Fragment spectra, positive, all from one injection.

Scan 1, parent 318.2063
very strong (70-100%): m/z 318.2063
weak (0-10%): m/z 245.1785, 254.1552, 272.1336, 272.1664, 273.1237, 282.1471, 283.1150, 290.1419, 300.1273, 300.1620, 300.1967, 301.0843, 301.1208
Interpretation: Best ion formula, uncertain: C19H28NO3+. Retention 3.7 min.

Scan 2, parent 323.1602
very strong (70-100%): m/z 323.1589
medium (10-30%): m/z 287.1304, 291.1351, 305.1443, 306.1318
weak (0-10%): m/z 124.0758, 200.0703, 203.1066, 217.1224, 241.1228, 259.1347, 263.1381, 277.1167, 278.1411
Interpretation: Best ion formula, uncertain: C16H23N2O5+. Estimated probability 0.75. Retention 3.8 min.
Peaks: 323.1589 C16H23N2O5+ precursor | 291.1351 C15H19N2O4+ | 263.1381 C14H19N2O3+ | 217.1224 C14H17O2+ | 203.1066 C13H15O2+ | 124.0758 C7H10NO+

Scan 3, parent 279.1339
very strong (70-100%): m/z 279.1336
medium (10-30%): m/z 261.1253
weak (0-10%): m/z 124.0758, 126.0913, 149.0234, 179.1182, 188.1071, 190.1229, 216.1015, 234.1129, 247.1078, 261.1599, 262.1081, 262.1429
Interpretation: Best ion formula, uncertain: C14H19N2O4+. Estimated probability 0.90. Retention 3.8 min.
Peaks: 279.1336 C14H19N2O4+ precursor | 262.1081 C14H16NO4+ | 247.1078 C13H15N2O3+ | 234.1129 C13H16NO3+ | 216.1015 C13H14NO2+ | 190.1229 C12H16NO+ | 188.1071 C12H14NO+ | 179.1182 C10H15N2O+ | 149.0234 C8H5O3+ | 126.0913 C7H12NO+ | 124.0758 C7H10NO+

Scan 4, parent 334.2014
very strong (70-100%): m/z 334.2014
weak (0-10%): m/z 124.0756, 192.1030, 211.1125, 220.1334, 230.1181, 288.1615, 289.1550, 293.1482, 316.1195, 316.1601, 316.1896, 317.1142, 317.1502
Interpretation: Best ion formula, uncertain: C19H28NO4+. Retention 3.8 min.

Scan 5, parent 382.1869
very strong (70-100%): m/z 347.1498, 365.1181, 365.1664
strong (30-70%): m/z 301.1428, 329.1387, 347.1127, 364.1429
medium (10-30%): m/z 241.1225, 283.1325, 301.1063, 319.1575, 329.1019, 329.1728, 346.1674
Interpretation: Ion C19H28NO7+, likely [M+NH4]+ of C19H24O7; structure open. Retention 3.8 min.

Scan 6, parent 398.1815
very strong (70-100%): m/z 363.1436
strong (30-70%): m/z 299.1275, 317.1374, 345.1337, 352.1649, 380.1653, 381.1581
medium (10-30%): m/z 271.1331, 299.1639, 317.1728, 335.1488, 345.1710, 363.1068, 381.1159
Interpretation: Ion C19H28NO8+, likely [M+NH4]+ of C19H24O8; structure open. This scan alone may not settle the call. Estimated probability 0.91. Retention 3.8 min.
Peaks: 363.1436 C19H23O7+ | 345.1337 C19H21O6+ | 335.1488 C18H23O6+ | 317.1374 C18H21O5+ | 299.1275 C18H19O4+ | 271.1331 C17H19O3+

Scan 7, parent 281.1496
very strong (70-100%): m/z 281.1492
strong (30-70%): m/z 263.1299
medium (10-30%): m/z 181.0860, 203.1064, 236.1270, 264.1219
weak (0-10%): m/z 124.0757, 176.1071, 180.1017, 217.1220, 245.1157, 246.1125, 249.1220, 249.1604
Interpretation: Best ion formula, uncertain: C14H21N2O4+. Estimated probability 0.56. Retention 3.9 min.
Peaks: 281.1492 C14H21N2O4+ precursor | 264.1219 C14H18NO4+ | 246.1125 C14H16NO3+ | 236.1270 C13H18NO3+ | 203.1064 C13H15O2+ | 181.0860 C10H13O3+ | 180.1017 C10H14NO2+ | 176.1071 C11H14NO+ | 124.0757 C7H10NO+

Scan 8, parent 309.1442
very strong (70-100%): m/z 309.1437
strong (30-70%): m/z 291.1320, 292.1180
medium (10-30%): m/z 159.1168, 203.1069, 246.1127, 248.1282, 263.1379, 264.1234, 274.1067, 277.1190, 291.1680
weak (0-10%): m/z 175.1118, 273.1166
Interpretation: Composition C15H21N2O5+; not identified further. Estimated probability 0.98. Retention 3.9 min.
Peaks: 309.1437 C15H21N2O5+ precursor | 292.1180 C15H18NO5+ | 277.1190 C14H17N2O4+ | 274.1067 C15H16NO4+ | 264.1234 C14H18NO4+ | 263.1379 C14H19N2O3+ | 248.1282 C14H18NO3+ | 246.1127 C14H16NO3+ | 203.1069 C13H15O2+ | 175.1118 C12H15O+ | 159.1168 C12H15+

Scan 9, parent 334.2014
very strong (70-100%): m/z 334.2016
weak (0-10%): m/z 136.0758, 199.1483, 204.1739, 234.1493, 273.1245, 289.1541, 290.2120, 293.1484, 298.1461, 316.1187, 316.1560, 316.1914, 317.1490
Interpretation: Ion C19H28NO4+, likely [M+H]+ of C19H27NO4; structure open. Retention 3.9 min.

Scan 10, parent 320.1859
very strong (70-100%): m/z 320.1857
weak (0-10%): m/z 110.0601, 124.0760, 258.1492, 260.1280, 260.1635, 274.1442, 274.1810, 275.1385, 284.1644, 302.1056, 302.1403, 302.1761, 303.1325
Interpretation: Best ion formula, uncertain: C18H26NO4+. This scan alone may not settle the call. Estimated probability 0.89. Retention 3.9 min.
Peaks: 320.1857 C18H26NO4+ precursor | 302.1761 C18H24NO3+ | 284.1644 C18H22NO2+ | 274.1810 C17H24NO2+ | 274.1442 C16H20NO3+ | 260.1635 C16H22NO2+ | 260.1280 C15H18NO3+ | 258.1492 C16H20NO2+ | 124.0760 C7H10NO+ | 110.0601 C6H8NO+

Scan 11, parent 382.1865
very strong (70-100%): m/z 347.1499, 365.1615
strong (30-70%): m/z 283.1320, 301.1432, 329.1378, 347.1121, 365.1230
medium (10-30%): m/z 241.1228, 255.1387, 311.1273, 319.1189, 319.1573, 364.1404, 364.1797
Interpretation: Ion C19H28NO7+, likely [M+NH4]+ of C19H24O7; structure open. Estimated probability 0.94. Retention 4.0 min.
Peaks: 347.1499 C19H23O6+ | 329.1378 C19H21O5+ | 319.1189 C17H19O6+ | 311.1273 C19H19O4+ | 301.1432 C18H21O4+ | 283.1320 C18H19O3+ | 255.1387 C17H19O2+ | 241.1228 C16H17O2+

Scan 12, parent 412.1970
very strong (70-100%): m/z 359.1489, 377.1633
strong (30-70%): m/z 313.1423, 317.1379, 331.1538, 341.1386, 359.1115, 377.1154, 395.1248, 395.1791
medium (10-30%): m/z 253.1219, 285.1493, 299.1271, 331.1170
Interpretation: Ion C20H30NO8+, likely [M+NH4]+ of C20H26O8; structure open. Retention 4.0 min.

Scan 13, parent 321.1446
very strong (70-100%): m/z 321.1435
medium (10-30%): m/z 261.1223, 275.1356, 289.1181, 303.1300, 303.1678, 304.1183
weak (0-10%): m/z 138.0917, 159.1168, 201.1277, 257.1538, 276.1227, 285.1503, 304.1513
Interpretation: Best ion formula, uncertain: C16H21N2O5+. Estimated probability 0.57. Retention 4.0 min.
Peaks: 321.1435 C16H21N2O5+ precursor | 304.1183 C16H18NO5+ | 289.1181 C15H17N2O4+ | 276.1227 C15H18NO4+ | 261.1223 C14H17N2O3+ | 201.1277 C14H17O+ | 159.1168 C12H15+ | 138.0917 C8H12NO+

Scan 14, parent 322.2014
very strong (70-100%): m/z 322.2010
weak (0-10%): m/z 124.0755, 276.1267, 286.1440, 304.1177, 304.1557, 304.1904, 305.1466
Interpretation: Best ion formula, uncertain: C18H28NO4+. Retention 4.0 min.

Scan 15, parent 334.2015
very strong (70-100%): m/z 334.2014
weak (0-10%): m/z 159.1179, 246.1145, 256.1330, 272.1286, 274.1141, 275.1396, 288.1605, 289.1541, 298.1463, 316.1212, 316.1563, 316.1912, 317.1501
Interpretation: Best ion formula, uncertain: C19H28NO4+. Retention 4.0 min.

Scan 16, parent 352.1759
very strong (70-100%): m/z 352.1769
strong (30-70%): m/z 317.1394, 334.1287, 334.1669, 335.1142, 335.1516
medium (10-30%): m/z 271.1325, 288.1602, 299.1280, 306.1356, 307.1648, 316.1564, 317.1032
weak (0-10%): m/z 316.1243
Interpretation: Composition C18H26NO6+; not identified further. This ion alone may not settle the call. Retention 4.0 min.

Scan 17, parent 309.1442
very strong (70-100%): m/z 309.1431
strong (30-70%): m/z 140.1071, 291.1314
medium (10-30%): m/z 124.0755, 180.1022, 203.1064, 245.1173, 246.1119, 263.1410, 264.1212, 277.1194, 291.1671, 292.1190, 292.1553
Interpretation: Best ion formula, uncertain: C15H21N2O5+. Estimated probability 0.80. Retention 4.0 min.
Peaks: 309.1431 C15H21N2O5+ precursor | 292.1190 C15H18NO5+ | 277.1194 C14H17N2O4+ | 246.1119 C14H16NO3+ | 203.1064 C13H15O2+ | 180.1022 C10H14NO2+ | 140.1071 C8H14NO+ | 124.0755 C7H10NO+

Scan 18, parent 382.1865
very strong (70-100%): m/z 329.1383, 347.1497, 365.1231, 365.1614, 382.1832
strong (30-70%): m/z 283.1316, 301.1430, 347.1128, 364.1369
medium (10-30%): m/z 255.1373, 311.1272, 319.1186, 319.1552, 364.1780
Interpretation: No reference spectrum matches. Formula: undetermined. Mass differences fit H2O + NH3 to 347.1497. Retention 4.1 min.

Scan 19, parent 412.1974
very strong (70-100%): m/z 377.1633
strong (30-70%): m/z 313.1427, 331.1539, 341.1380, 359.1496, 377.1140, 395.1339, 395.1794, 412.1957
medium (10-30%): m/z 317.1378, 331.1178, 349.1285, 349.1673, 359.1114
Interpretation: Composition C20H30NO8+; not identified further. This scan alone may not settle the call. Retention 4.1 min.

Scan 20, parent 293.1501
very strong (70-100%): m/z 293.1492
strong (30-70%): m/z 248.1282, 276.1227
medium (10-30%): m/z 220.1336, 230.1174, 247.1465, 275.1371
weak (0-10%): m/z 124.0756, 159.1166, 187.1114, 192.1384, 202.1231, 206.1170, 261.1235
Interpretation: Ion C15H21N2O4+, likely [M+H]+ of C15H20N2O4; structure open. Estimated probability 0.73. Retention 4.1 min.
Peaks: 293.1492 C15H21N2O4+ precursor | 276.1227 C15H18NO4+ | 261.1235 C14H17N2O3+ | 248.1282 C14H18NO3+ | 230.1174 C14H16NO2+ | 220.1336 C13H18NO2+ | 206.1170 C12H16NO2+ | 202.1231 C13H16NO+ | 192.1384 C12H18NO+ | 187.1114 C13H15O+ | 159.1166 C12H15+ | 124.0756 C7H10NO+
Chance of each structure for C15H20N2O4 [M+H]+: Bripiodionen, CC(C)C1OC(=C2C(=O)C(CC(N)=O)N=C2O)C=CC1C, p=17% | Epiderstatin, CC1CC(C)C(O)=NC1=CC(=O)CC1CC(=O)N=C(O)C1, p=9% | other, p=74%

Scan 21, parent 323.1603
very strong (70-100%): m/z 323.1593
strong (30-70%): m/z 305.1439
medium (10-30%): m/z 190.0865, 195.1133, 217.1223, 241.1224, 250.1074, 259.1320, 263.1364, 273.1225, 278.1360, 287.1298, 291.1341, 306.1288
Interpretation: Best ion formula, uncertain: C16H23N2O5+. Estimated probability 0.78. Retention 4.1 min.
Peaks: 323.1593 C16H23N2O5+ precursor | 291.1341 C15H19N2O4+ | 273.1225 C15H17N2O3+ | 250.1074 C13H16NO4+ | 217.1223 C14H17O2+ | 195.1133 C10H15N2O2+ | 190.0865 C11H12NO2+

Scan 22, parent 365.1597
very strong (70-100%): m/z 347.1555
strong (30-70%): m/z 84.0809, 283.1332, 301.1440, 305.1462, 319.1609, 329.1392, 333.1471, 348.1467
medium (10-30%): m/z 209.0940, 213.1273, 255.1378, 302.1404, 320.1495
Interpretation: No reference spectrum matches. Formula: undetermined. Mass differences fit 2 H2O to 329.1392, CH2O2 + H2O to 301.1440. Small ions: 84.0809 C5H10N+. Retention 4.1 min.

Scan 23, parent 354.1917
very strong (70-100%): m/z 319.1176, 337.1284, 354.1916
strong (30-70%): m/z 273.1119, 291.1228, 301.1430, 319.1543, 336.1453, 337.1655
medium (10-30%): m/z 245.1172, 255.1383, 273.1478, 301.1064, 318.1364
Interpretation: Best ion formula, uncertain: C18H28NO6+. This ion alone may not settle the call. Estimated probability 0.76. Retention 4.2 min.
Peaks: 354.1916 C18H28NO6+ precursor | 337.1655 C18H25O6+ | 319.1543 C18H23O5+ | 301.1430 C18H21O4+ | 291.1228 C16H19O5+ | 273.1478 C17H21O3+ | 273.1119 C16H17O4+ | 255.1383 C17H19O2+ | 245.1172 C15H17O3+

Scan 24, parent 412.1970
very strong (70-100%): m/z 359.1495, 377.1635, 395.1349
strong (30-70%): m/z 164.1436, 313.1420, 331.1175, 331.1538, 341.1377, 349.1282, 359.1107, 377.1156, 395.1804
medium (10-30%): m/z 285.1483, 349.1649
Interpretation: Composition C20H30NO8+; not identified further. Estimated probability 1.00. Retention 4.2 min.
Peaks: 359.1495 C20H23O6+ | 349.1649 C19H25O6+ | 349.1282 C18H21O7+ | 341.1377 C20H21O5+ | 331.1538 C19H23O5+ | 331.1175 C18H19O6+ | 313.1420 C19H21O4+ | 285.1483 C18H21O3+ | 164.1436 C11H18N+

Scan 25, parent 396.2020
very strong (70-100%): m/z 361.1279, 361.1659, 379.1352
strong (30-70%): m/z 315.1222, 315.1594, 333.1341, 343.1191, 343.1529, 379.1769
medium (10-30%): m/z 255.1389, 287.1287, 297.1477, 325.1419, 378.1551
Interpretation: Ion C20H30NO7+, likely [M+NH4]+ of C20H26O7; structure open. Estimated probability 0.96. Retention 4.2 min.
Peaks: 361.1659 C20H25O6+ | 343.1529 C20H23O5+ | 333.1341 C18H21O6+ | 325.1419 C20H21O4+ | 315.1594 C19H23O4+ | 315.1222 C18H19O5+ | 297.1477 C19H21O3+ | 287.1287 C17H19O4+ | 255.1389 C17H19O2+

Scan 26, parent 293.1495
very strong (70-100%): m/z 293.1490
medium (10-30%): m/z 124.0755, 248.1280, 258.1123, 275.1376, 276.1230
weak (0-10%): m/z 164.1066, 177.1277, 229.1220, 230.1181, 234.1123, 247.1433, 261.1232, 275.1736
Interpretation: Composition C15H21N2O4+; not identified further. Estimated probability 0.99. Retention 4.2 min.
Peaks: 293.1490 C15H21N2O4+ precursor | 276.1230 C15H18NO4+ | 261.1232 C14H17N2O3+ | 258.1123 C15H16NO3+ | 248.1280 C14H18NO3+ | 247.1433 C14H19N2O2+ | 234.1123 C13H16NO3+ | 230.1181 C14H16NO2+ | 177.1277 C12H17O+ | 164.1066 C10H14NO+ | 124.0755 C7H10NO+
Chance of each structure for C15H20N2O4 [M+H]+: Bripiodionen, CC(C)C1OC(=C2C(=O)C(CC(N)=O)N=C2O)C=CC1C, p=14% | Epiderstatin, CC1CC(C)C(O)=NC1=CC(=O)CC1CC(=O)N=C(O)C1, p=12% | CC1CC(C)C(O)=C(C(=N)CC2CC(=O)NC(=O)C2)C1=O, p=3% | other, p=71%

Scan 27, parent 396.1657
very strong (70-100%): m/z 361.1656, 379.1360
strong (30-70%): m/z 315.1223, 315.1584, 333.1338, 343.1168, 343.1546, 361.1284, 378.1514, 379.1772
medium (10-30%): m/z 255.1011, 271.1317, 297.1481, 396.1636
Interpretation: Composition C19H26NO8+; not identified further. This scan alone may not settle the call. Retention 4.2 min.

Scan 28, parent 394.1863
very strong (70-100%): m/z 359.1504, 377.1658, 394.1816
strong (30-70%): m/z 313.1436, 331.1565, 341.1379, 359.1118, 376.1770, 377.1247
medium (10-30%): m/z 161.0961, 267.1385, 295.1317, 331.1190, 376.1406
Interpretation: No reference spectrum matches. Formula: undetermined. Retention 4.2 min.

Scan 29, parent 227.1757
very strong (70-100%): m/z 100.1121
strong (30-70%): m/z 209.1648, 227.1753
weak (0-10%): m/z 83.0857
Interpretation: Ion C12H23N2O2+, likely [M+H]+ of C12H22N2O2; structure open. Estimated probability 0.84. Retention 4.2 min.
Peaks: 227.1753 C12H23N2O2+ precursor | 209.1648 C12H21N2O+ | 100.1121 C6H14N+ | 83.0857 C6H11+
Chance of each structure for C12H22N2O2 [M+H]+: 1,8-diazacyclotetradecane-2,7-dione, O=C1CCCCC(=O)NCCCCCCN1, p=38% | other, p=62%

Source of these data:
Source given for the study: environmental samples
Mass spectrometer: Q Exactive
Preparation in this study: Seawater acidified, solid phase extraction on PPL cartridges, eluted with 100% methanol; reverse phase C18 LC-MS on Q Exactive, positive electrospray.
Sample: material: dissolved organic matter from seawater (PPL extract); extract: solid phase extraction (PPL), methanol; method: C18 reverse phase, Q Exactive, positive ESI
Study: Lab ETNP 2017 and 2018
Tags: DOM, marine metabolomes
Repository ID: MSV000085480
